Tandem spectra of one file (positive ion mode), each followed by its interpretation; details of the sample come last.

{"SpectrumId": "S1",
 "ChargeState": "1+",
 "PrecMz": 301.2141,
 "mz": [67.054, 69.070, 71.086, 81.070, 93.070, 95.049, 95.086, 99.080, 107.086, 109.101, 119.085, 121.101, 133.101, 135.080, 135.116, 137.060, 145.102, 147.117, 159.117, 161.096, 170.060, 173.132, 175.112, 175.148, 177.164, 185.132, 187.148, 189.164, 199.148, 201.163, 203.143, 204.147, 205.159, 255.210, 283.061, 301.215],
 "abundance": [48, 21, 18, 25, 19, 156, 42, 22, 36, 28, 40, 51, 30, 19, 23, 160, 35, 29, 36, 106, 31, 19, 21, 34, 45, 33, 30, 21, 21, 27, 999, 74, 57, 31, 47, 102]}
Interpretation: Fragments with one fitting formula: 121.101 C9H13+. Tentative formulas, best first: C18H30NaO2+ 0.25. Elutes at 465 s.

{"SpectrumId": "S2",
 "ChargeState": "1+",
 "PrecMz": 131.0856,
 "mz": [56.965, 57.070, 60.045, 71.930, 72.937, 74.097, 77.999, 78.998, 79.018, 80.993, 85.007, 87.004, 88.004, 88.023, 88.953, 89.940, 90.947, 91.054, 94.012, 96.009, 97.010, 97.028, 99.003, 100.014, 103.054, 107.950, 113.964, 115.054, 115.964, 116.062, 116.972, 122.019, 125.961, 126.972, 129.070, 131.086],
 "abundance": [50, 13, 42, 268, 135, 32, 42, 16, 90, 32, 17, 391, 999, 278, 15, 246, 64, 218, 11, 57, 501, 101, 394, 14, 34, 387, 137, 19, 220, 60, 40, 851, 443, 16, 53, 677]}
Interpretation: Tentative composition C10H11+. Some main peaks are unassigned, so the spectrum may be mixed. Elutes at 467 s.

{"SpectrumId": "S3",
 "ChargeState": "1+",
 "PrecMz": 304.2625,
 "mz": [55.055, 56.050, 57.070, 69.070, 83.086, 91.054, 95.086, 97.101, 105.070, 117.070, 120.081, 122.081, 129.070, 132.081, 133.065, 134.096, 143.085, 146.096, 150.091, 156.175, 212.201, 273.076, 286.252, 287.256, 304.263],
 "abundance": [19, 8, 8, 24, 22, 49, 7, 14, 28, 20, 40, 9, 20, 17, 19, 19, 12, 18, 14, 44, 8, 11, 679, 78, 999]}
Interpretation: Tentatively 2-benzyl-5-nonylpyrrolidin-3-ol, CCCCCCCCCC1CC(O)C(Cc2ccccc2)N1 (C20H33NO, [M+H]+). Estimated probability 0.53. Elutes at 468 s.
Assigned peaks: m/z 91.054 C7H7+; m/z 105.070 C8H9+; m/z 120.081 C8H10N+; m/z 156.175 C10H22N+; m/z 286.252 C20H32N+; m/z 304.263 precursor
Candidates, with the chance of each: 2-benzyl-5-nonylpyrrolidin-3-ol, CCCCCCCCCC1CC(O)C(Cc2ccccc2)N1 as [M+H]+ 0.53; 2-amino-1-phenyltetradecane-3,5-diol, CCCCCCCCCC(O)CC(O)C(N)Cc1ccccc1 as [M+H-H2O]+ 0.04; CCCCCCCCC=CCC(O)C(N)Cc1ccccc1 as [M+H]+ (in silico) 0.03; other 0.40

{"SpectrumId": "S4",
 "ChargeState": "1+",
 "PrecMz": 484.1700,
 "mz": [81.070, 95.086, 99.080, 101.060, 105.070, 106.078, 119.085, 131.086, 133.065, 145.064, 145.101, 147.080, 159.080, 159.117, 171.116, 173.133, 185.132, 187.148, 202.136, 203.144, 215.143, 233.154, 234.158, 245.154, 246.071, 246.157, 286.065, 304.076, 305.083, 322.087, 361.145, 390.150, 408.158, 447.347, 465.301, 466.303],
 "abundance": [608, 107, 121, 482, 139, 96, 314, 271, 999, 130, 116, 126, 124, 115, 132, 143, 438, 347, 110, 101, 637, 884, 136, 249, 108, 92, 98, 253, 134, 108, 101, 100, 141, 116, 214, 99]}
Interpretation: Fragments with one fitting formula: 173.133 C13H17+, 171.116 C13H15+, 159.117 C12H15+, 145.101 C11H13+, 131.086 C10H11+, 119.085 C9H11+, 105.070 C8H9+, 95.086 C7H11+, 81.070 C6H9+. Elutes at 469 s.

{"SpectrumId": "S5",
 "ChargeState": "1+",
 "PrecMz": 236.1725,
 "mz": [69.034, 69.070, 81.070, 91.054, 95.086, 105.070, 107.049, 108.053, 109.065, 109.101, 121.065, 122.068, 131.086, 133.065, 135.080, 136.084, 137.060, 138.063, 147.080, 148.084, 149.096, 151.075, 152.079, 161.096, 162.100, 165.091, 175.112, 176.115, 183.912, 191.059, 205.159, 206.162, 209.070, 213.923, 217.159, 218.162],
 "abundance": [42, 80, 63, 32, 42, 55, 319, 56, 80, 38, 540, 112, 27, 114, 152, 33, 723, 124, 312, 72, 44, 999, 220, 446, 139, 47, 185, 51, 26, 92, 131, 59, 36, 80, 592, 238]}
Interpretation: The ion is C15H23O2+. What was isolated is the M+1 isotope of that ion. Estimated probability 0.98. Elutes at 469 s.

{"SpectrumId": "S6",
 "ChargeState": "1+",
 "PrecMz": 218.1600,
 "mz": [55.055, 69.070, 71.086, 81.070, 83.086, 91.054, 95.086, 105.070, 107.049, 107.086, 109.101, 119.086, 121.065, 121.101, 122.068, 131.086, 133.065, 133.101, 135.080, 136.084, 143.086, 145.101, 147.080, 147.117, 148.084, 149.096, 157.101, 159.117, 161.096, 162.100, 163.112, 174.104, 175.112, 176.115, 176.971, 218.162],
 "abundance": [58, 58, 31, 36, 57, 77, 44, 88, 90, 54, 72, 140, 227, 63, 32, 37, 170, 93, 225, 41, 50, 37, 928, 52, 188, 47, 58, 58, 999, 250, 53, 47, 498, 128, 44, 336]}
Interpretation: No confident match or formula. Elutes at 469 s.

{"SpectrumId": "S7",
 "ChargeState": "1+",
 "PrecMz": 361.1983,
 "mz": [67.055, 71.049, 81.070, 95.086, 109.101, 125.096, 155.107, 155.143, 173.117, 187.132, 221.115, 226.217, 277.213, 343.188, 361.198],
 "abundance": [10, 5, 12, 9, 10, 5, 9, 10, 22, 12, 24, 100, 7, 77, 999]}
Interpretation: C19H30NaO5+; most likely C19H30O5 as [M+Na]+. No structure assigned. Estimated probability 0.93. Elutes at 480 s.
Assigned peaks: m/z 67.055 C5H7+; m/z 71.049 C4H7O+; m/z 81.070 C6H9+; m/z 95.086 C7H11+; m/z 109.101 C8H13+; m/z 125.096 C8H13O+; m/z 155.107 C9H15O2+; m/z 155.143 C10H19O+; m/z 173.117 C9H17O3+; m/z 187.132 C10H19O3+; m/z 221.115 C11H18NaO3+; m/z 277.213 C16H30NaO2+; m/z 343.188 C19H28NaO4+; m/z 361.198 precursor

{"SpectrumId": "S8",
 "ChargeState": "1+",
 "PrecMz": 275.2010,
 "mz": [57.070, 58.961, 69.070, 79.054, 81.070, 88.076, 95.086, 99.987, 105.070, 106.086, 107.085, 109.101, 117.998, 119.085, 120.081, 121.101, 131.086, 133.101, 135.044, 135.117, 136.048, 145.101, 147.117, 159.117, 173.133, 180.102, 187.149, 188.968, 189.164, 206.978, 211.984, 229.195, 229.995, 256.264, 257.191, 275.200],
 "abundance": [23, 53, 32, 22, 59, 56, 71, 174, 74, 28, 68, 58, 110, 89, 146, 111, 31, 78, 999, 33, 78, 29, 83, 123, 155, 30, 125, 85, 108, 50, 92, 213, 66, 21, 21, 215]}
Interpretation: Mass differences fit CH2O2 to 229.195. Tentative formulas, best first: C18H27O2+ 0.84. Under C18H27O2+: fragments: 229.195 C17H25+, 189.164 C14H21+, 187.149 C14H19+, 173.133 C13H17+, 159.117 C12H15+, 147.117 C11H15+, 135.044 C8H7O2+, 133.101 C10H13+, 121.101 C9H13+, 119.085 C9H11+, 109.101 C8H13+, 107.085 C8H11+, 105.070 C8H9+, 95.086 C7H11+, 81.070 C6H9+. Elutes at 481 s.

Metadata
Instrument: Q-Exactive plus
Study design: Standard mixtures (NIH and NIST sets) were measured at several concentrations with different Q-Exactive LC-MS settings to develop the MassFuser tool. Blanks and a QC mix are included.
Material: NIH standard mixture
Method: MS1 resolution 17K, TOP8
Run type: standard
Dose: concentration level 1
Data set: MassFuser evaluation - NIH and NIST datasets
